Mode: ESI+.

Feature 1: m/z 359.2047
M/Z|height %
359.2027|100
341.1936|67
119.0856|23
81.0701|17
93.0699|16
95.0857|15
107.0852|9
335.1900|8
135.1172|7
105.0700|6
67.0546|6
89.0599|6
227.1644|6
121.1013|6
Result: Mass differences fit H2O to 341.1936. Tentative formulas, best first: C16H32NaO7+ (95% of fragment height). If right, neutral C16H32O7, [M+Na]+. If C16H32NaO7+: fragments: 341.1936 C16H30NaO6+, 227.1644 C13H23O3+, 135.1172 C10H15+, 121.1013 C9H13+, 119.0856 C9H11+, 107.0852 C8H11+, 105.0700 C8H9+, 95.0857 C7H11+, 93.0699 C7H9+, 89.0599 C4H9O2+, 81.0701 C6H9+, 67.0546 C5H7+. Retention time: 4.8 min.

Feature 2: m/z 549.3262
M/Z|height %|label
549.3263|100|C25H50NaO11+ precursor
300.1828|82|
89.0598|48|C4H9O2+
299.1745|27|
133.0862|21|
81.0337|12|C5H5O+
83.0493|11|C5H7O+
73.0286|11|C3H5O2+
81.0701|11|C6H9+
87.0444|11|C4H7O2+
79.0546|10|C6H7+
425.2667|9|
93.0698|8|C7H9+
105.0699|8|C8H9+
Result: Ion C25H50NaO11+, likely [M+Na]+ of C25H50O11; structure open. Another ion of the same compound would help confirm this. (p = 0.84). Retention time: 4.9 min.

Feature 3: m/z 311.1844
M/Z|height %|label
265.1798|100|C16H25O3+ (CH2O2 lost)
293.1744|99|C17H25O4+ (H2O lost)
167.1068|57|C10H15O2+ (C7H12O3 lost)
311.1831|31|C17H27O5+ precursor
209.1172|30|C12H17O3+ (C5H10O2 lost)
237.1120|17|C13H17O4+ (C4H10O lost)
95.0855|13|C7H11+
139.1116|13|C9H15O+ (C8H12O4 lost)
57.0703|8|C4H9+
93.0699|8|C7H9+
99.0804|7|C6H11O+
294.1780|7|
266.1829|7|
121.1013|7|C9H13+ (C8H14O5 lost)
Result: Tentative composition C17H27O5+. This scan alone may not settle the call. (p = 0.89). Retention time: 4.8 min.

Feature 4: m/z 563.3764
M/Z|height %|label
563.3794|100|C27H56NaO10+ precursor
89.0599|41|C4H9O2+ (piece *COC(C)CO)
133.0862|18|
87.0442|15|C4H7O2+
81.0336|14|C5H5O+
83.0494|13|C5H7O+
79.0546|12|C6H7+
73.0286|11|C3H5O2+
131.0857|10|C10H11+
105.0702|10|C8H9+
81.0701|10|C6H9+
91.0544|9|C7H7+
95.0858|8|C7H11+
93.0703|8|C7H9+
Result: [M+Na]+ of C27H56O10, probably PPG (9), CC(O)COC(C)COC(C)COC(C)COC(C)COC(C)COC(C)COC(C)COC(C)CO. Class: Organooxygen compounds. Another ion of the same compound would help confirm this. (p = 0.81). Retention time: 4.9 min.

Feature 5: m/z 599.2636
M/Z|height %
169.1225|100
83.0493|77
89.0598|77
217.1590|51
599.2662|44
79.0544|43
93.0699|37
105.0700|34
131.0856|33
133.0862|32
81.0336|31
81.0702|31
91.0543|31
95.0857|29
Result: Tentative formulas, best first: C36H39O8+ (100% of fragment height); C24H43N2O15+ (100% of fragment height). If right, neutral C36H38O8, [M+H]+. If C36H39O8+: main product ions: 217.1590 C15H21O+, 169.1225 C10H17O2+, 131.0856 C10H11+, 105.0700 C8H9+, 95.0857 C7H11+, 93.0699 C7H9+, 91.0543 C7H7+, 83.0493 C5H7O+, 81.0702 C6H9+, 81.0336 C5H5O+, 79.0544 C6H7+. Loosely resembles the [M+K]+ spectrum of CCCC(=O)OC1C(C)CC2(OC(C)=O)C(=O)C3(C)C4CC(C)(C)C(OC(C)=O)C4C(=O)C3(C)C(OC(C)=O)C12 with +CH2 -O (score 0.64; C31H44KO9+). Retention time: 4.9 min.

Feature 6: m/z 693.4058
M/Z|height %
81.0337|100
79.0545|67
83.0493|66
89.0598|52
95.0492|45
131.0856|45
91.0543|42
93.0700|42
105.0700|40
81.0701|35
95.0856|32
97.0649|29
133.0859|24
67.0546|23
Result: Tentative formulas, best first: C34H61O14+ (100% of fragment height). If right, neutral C34H60O14, [M+H]+. If C34H61O14+: fragments: 131.0856 C10H11+, 105.0700 C8H9+, 97.0649 C6H9O+, 95.0856 C7H11+, 95.0492 C6H7O+, 93.0700 C7H9+, 91.0543 C7H7+, 89.0598 C4H9O2+, 83.0493 C5H7O+, 81.0701 C6H9+, 81.0337 C5H5O+, 79.0545 C6H7+, 67.0546 C5H7+. Retention time: 4.9 min.

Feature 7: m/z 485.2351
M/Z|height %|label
89.0598|100|C4H9O2+
133.0858|51|
87.0443|47|C4H7O2+
73.0286|44|C3H5O2+
485.2334|43|C22H38NaO10+ precursor
93.0699|31|C7H9+
67.0546|29|C5H7+
81.0701|28|C6H9+
79.0544|26|C6H7+
81.0338|23|C5H5O+
105.0699|23|C8H9+
143.1066|23|C8H15O2+
80.0547|23|
95.0856|22|C7H11+
Result: Tentative composition C22H38NaO10+. Another ion of the same compound would help confirm this. (p = 0.54). Retention time: 4.8 min.

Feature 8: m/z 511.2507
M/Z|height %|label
89.0598|100|C4H9O2+
511.2545|75|C24H40NaO10+ precursor
451.2315|54|C22H36NaO8+ (C2H4O2 lost)
133.0859|49|
73.0287|38|C3H5O2+
79.0544|36|C6H7+
81.0337|35|C5H5O+
81.0700|34|C6H9+
391.2100|30|C20H32NaO6+ (C4H8O4 lost)
143.1064|29|C8H15O2+
331.1877|29|C18H28NaO4+ (C6H12O6 lost)
105.0698|28|C8H9+
95.0857|28|C7H11+
131.0856|27|C10H11+
Result: Ion C24H40NaO10+, likely [M+Na]+ of C24H40O10; structure open. This scan alone may not settle the call. (p = 0.72). Retention time: 4.8 min.

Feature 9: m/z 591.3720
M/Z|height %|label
89.0598|100|C4H9O2+
591.3739|72|C28H56NaO11+ precursor
133.0860|41|
81.0337|29|C5H5O+
79.0545|24|C6H7+
83.0493|20|C5H7O+
87.0443|17|C4H7O2+
95.0492|16|C6H7O+
73.0287|16|C3H5O2+
105.0698|15|C8H9+
91.0543|14|C7H7+
81.0701|14|C6H9+
93.0700|14|C7H9+
55.0548|12|C4H7+
Result: Ion C28H56NaO11+, likely [M+Na]+ of C28H56O11; structure open. Another ion of the same compound would help confirm this. (p = 0.71). Retention time: 4.9 min.

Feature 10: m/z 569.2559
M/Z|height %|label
180.1020|100|
89.0598|73|C4H9O2+
133.0861|35|
81.0337|27|C5H5O+
79.0545|25|C6H7+
81.0700|21|C6H9+
73.0288|21|C3H5O2+
87.0441|19|C4H7O2+
83.0493|18|C5H7O+
95.0491|15|C6H7O+
105.0699|15|C8H9+
91.0543|15|C7H7+
95.0856|15|C7H11+
131.0856|13|C10H11+
Result: Tentative composition C26H42NaO12+. This scan alone may not settle the call. (p = 0.74). Retention time: 4.8 min.

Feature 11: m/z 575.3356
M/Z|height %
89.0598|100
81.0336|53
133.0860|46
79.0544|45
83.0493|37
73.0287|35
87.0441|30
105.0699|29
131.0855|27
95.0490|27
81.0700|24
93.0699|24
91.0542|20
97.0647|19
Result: By mass alone: 131.0855 C10H11+, 105.0699 C8H9+, 97.0647 C6H9O+, 95.0490 C6H7O+, 93.0699 C7H9+, 91.0542 C7H7+, 89.0598 C4H9O2+, 87.0441 C4H7O2+, 83.0493 C5H7O+, 81.0700 C6H9+, 81.0336 C5H5O+, 79.0544 C6H7+, 73.0287 C3H5O2+. Possible markers: 91.0542 (benzyl or tropylium), 89.0598 (polyethylene glycol unit). Retention time: 4.7 min.

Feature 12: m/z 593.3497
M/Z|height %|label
593.3513|100|C27H54NaO12+ precursor
83.0493|93|C5H7O+
89.0597|73|C4H9O2+
81.0337|36|C5H5O+
133.0864|31|
79.0545|30|C6H7+
131.0856|25|C10H11+
93.0698|24|C7H9+
87.0442|24|C4H7O2+
217.1591|22|C15H21O+
95.0492|22|C6H7O+
81.0700|21|C6H9+
91.0543|20|C7H7+
73.0287|19|C3H5O2+
Result: Tentative composition C27H54NaO12+. Another ion of the same compound would help confirm this. (p = 0.58). Retention time: 4.9 min.

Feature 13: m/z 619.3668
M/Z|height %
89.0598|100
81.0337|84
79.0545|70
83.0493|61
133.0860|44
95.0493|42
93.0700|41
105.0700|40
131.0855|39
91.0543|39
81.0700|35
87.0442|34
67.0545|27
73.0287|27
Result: By mass alone: 131.0855 C10H11+, 105.0700 C8H9+, 95.0493 C6H7O+, 93.0700 C7H9+, 91.0543 C7H7+, 89.0598 C4H9O2+, 87.0442 C4H7O2+, 83.0493 C5H7O+, 81.0700 C6H9+, 81.0337 C5H5O+, 79.0545 C6H7+, 73.0287 C3H5O2+, 67.0545 C5H7+. Possible markers: 91.0543 (benzyl or tropylium), 89.0598 (polyethylene glycol unit). Tentative formulas, best first: C31H55O12+ (100% of fragment height). Retention time: 4.8 min.

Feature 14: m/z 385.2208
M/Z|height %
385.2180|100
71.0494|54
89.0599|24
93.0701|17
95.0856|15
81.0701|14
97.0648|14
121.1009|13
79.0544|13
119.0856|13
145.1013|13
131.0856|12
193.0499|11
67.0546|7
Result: Tentative formulas, best first: C20H33O7+ (100% of fragment height). If C20H33O7+: fragments: 193.0499 C10H9O4+, 145.1013 C11H13+, 131.0856 C10H11+, 121.1009 C9H13+, 119.0856 C9H11+, 97.0648 C6H9O+, 95.0856 C7H11+, 93.0701 C7H9+, 89.0599 C4H9O2+, 81.0701 C6H9+, 79.0544 C6H7+, 71.0494 C4H7O+, 67.0546 C5H7+. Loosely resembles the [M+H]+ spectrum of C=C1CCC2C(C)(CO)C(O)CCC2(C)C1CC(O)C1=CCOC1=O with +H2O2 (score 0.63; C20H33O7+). Retention time: 4.9 min.

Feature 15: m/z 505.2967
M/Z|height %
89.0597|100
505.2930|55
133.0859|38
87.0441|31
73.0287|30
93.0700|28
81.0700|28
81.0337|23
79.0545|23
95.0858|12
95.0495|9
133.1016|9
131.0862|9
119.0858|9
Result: By mass alone: 131.0862 C10H11+, 119.0858 C9H11+, 95.0858 C7H11+, 95.0495 C6H7O+, 93.0700 C7H9+, 89.0597 C4H9O2+, 87.0441 C4H7O2+, 81.0700 C6H9+, 81.0337 C5H5O+, 79.0545 C6H7+, 73.0287 C3H5O2+. Possible markers: 89.0597 (polyethylene glycol unit). Retention time: 4.9 min.

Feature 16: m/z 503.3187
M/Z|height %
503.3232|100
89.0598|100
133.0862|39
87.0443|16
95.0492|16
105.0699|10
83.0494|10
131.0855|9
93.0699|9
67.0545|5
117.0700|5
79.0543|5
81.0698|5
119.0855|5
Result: By mass alone: 131.0855 C10H11+, 117.0700 C9H9+, 105.0699 C8H9+, 95.0492 C6H7O+, 93.0699 C7H9+, 89.0598 C4H9O2+, 87.0443 C4H7O2+, 83.0494 C5H7O+, 67.0545 C5H7+. Possible markers: 89.0598 (polyethylene glycol unit). Retention time: 4.9 min.

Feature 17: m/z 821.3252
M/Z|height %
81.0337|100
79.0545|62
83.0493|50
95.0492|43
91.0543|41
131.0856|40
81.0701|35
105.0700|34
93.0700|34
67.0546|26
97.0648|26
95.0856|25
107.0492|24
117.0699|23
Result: By mass alone: 131.0856 C10H11+, 117.0699 C9H9+, 107.0492 C7H7O+, 105.0700 C8H9+, 97.0648 C6H9O+, 95.0856 C7H11+, 95.0492 C6H7O+, 93.0700 C7H9+, 91.0543 C7H7+, 83.0493 C5H7O+, 81.0701 C6H9+, 81.0337 C5H5O+, 79.0545 C6H7+, 67.0546 C5H7+. Possible markers: 91.0543 (benzyl or tropylium). Retention time: 4.7 min.

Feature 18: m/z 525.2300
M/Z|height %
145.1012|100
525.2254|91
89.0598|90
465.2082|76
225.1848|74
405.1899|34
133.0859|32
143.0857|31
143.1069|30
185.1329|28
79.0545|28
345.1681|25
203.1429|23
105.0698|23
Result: Mass differences fit C2H4O2 to 465.2082, C6H12O6 to 345.1681. By mass alone: 145.1012 C11H13+, 143.1069 C8H15O2+, 143.0857 C11H11+, 105.0698 C8H9+, 89.0598 C4H9O2+, 79.0545 C6H7+. Possible markers: 89.0598 (polyethylene glycol unit). Tentative formulas, best first: C24H38NaO11+ (100% of fragment height). Retention time: 4.8 min.

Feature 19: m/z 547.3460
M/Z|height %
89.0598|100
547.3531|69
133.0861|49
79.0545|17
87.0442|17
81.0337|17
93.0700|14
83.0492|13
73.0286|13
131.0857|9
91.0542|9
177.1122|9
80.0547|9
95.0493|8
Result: By mass alone: 131.0857 C10H11+, 95.0493 C6H7O+, 93.0700 C7H9+, 91.0542 C7H7+, 89.0598 C4H9O2+, 87.0442 C4H7O2+, 83.0492 C5H7O+, 81.0337 C5H5O+, 79.0545 C6H7+, 73.0286 C3H5O2+. Possible markers: 89.0598 (polyethylene glycol unit). Tentative formulas, best first: C28H51O10+ (93% of fragment height). Retention time: 4.9 min.

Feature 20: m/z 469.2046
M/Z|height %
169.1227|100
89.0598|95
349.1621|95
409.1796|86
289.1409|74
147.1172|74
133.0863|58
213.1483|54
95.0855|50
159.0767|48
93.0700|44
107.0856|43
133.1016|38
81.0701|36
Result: Mass differences fit C6H12O6 to 289.1409. By mass alone: 169.1227 C10H17O2+, 159.0767 C6H11N2O3+, 147.1172 C11H15+, 107.0856 C8H11+, 95.0855 C7H11+, 93.0700 C7H9+, 89.0598 C4H9O2+, 81.0701 C6H9+. Possible markers: 89.0598 (polyethylene glycol unit). Retention time: 4.9 min.

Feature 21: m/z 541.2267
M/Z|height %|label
541.2260|100|C24H38NaO12+ precursor
89.0598|91|C4H9O2+
159.1168|78|C12H15+
421.1826|47|C20H30NaO8+ (C4H8O4 lost)
481.2054|46|C22H34NaO10+ (C2H4O2 lost)
133.0859|44|
361.1622|44|C18H26NaO6+ (C6H12O6 lost)
301.1402|43|C16H22NaO4+
241.1202|42|C14H18NaO2+
81.0336|36|C5H5O+
119.0855|36|C9H11+
83.0492|34|C5H7O+
219.1384|33|C14H19O2+
105.0698|33|C8H9+
Result: Tentative composition C24H38NaO12+. (p = 0.52). Retention time: 4.8 min.

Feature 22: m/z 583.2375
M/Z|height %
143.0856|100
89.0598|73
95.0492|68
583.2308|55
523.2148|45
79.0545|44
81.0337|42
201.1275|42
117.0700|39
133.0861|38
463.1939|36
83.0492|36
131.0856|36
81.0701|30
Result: By mass alone: 143.0856 C11H11+, 131.0856 C10H11+, 117.0700 C9H9+, 95.0492 C6H7O+, 89.0598 C4H9O2+, 83.0492 C5H7O+, 81.0701 C6H9+, 81.0337 C5H5O+, 79.0545 C6H7+. Possible markers: 89.0598 (polyethylene glycol unit). Tentative formulas, best first: C26H40NaO13+ (100% of fragment height). Retention time: 4.7 min.

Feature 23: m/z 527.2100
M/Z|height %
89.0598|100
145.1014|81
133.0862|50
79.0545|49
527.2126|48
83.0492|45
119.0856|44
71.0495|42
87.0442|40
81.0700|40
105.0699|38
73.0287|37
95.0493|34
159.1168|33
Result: By mass alone: 159.1168 C12H15+, 145.1014 C11H13+, 119.0856 C9H11+, 105.0699 C8H9+, 95.0493 C6H7O+, 89.0598 C4H9O2+, 87.0442 C4H7O2+, 83.0492 C5H7O+, 81.0700 C6H9+, 79.0545 C6H7+, 73.0287 C3H5O2+, 71.0495 C4H7O+. Possible markers: 89.0598 (polyethylene glycol unit). Tentative formulas, best first: C25H35O12+ (100% of fragment height); C29H35O7S+ (100% of fragment height). Retention time: 4.7 min.

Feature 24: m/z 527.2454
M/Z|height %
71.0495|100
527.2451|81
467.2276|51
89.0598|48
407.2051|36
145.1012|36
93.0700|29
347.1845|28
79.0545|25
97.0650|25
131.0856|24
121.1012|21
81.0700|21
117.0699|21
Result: By mass alone: 145.1012 C11H13+, 131.0856 C10H11+, 121.1012 C9H13+, 117.0699 C9H9+, 97.0650 C6H9O+, 93.0700 C7H9+, 89.0598 C4H9O2+, 81.0700 C6H9+, 79.0545 C6H7+, 71.0495 C4H7O+. Possible markers: 89.0598 (polyethylene glycol unit). Tentative formulas, best first: C24H40NaO11+ (100% of fragment height). Retention time: 4.8 min.

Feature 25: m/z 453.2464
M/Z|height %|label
453.2467|100|C22H38NaO8+ precursor
393.2274|57|C22H33O6+ (H5NaO2 lost)
89.0599|49|C4H9O2+
171.1382|35|C10H19O2+
81.0702|29|C6H9+
333.2049|28|
95.0856|28|C7H11+
79.0544|23|C6H7+
93.0697|22|C7H9+
105.0698|21|C8H9+
131.0859|19|C10H11+
149.0963|19|C10H13O+
145.1010|13|C11H13+
73.0287|13|C3H5O2+
Result: Ion C22H38NaO8+, likely [M+Na]+ of C22H38O8; structure open. (p = 0.76). Retention time: 4.8 min.

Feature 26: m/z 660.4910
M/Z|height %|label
81.0337|100|C5H5O+
89.0598|78|C4H9O2+
79.0545|75|C6H7+
83.0493|63|C5H7O+
95.0492|54|C6H7O+
131.0858|47|C10H11+
105.0701|45|C8H9+
93.0699|43|C7H9+
91.0543|43|C7H7+
81.0701|43|C6H9+
133.0860|40|
67.0547|36|C5H7+
95.0856|35|C7H11+
55.0548|32|C4H7+
Result: Tentative composition C32H70NO12+. This spectrum alone may not be enough to confirm it. (p = 0.64). Retention time: 4.9 min.

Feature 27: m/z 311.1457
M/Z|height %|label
311.1466|100|C14H24NaO6+ precursor
251.1256|27|C12H20NaO4+ (C2H4O2 lost)
141.0159|24|C4H6NaO4+ (C10H18O2 lost)
123.1171|18|C9H15+ (C5H9NaO6 lost)
263.1252|17|C13H20NaO4+ (CH4O2 lost)
81.0701|9|C6H9+
133.1012|7|
67.0545|3|C5H7+
93.0699|3|C7H9+
95.0858|3|C7H11+
91.0544|3|C7H7+
264.1287|3|
89.0598|3|C4H9O2+
85.0649|3|C5H9O+
Result: Tentative composition C14H24NaO6+. (p = 0.61). Retention time: 4.8 min.

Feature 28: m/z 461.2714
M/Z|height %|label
461.2727|100|C21H42NaO9+ precursor
89.0598|37|C4H9O2+
133.0858|13|
87.0441|12|C4H7O2+
105.0699|5|C8H9+
124.1117|5|
81.0699|5|C6H9+
73.0287|5|C3H5O2+
91.0544|5|C7H7+
117.0701|5|C9H9+
81.0338|5|C5H5O+
93.0701|4|C7H9+
79.0546|4|C6H7+
145.1017|4|C11H13+
Result: Ion C21H42NaO9+, likely [M+Na]+ of C21H42O9; structure open. Another ion of the same compound would help confirm this. (p = 0.88). Retention time: 4.8 min.

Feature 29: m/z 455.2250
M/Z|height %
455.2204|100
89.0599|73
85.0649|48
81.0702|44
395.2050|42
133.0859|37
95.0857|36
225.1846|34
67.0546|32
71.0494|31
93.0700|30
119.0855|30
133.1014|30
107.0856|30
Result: Mass differences fit C2H4O2 to 395.2050. By mass alone: 119.0855 C9H11+, 107.0856 C8H11+, 95.0857 C7H11+, 93.0700 C7H9+, 89.0599 C4H9O2+, 85.0649 C5H9O+, 81.0702 C6H9+, 71.0494 C4H7O+, 67.0546 C5H7+. Possible markers: 89.0599 (polyethylene glycol unit). Tentative formulas, best first: C21H36NaO9+ (100% of fragment height). Retention time: 4.8 min.

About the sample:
Source: Homo sapiens
MS platform: Q Exactive
Method: C18 RP-UHPLC Q Exactive positive
Extract: 100% water
Material: feces
Swab type: S1
Project: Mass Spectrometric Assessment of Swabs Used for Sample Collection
